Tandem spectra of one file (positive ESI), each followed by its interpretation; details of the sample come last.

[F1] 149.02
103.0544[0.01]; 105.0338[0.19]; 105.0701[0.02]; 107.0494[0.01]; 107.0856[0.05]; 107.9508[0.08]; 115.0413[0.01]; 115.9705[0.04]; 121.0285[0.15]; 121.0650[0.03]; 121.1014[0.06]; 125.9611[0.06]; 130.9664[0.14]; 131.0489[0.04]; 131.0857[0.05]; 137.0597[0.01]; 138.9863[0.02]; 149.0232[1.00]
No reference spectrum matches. No confident formula. tR 0.6 min.

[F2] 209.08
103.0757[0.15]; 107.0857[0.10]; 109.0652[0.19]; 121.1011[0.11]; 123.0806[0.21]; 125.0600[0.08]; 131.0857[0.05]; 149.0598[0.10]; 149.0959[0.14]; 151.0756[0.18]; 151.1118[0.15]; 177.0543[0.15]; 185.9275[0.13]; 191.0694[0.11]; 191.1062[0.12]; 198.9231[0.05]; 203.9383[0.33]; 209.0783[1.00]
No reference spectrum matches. No confident formula. Fragments with one fitting formula: 131.0857 C10H11+, 125.0600 C7H9O2+, 123.0806 C8H11O+, 109.0652 C7H9O+, 107.0857 C8H11+, 103.0757 C5H11O2+. tR 0.6 min.

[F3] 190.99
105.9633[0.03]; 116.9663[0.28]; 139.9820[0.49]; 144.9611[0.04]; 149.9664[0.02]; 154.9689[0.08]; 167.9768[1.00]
Reads as inorganic or metal-containing ion. Confidence 0.80. tR 0.6 min.

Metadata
Instrument: qExactive
Method: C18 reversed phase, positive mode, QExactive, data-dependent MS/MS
Run type: blank
Title: Fermentation Festival Samples GNPS
Tags: Fermentation
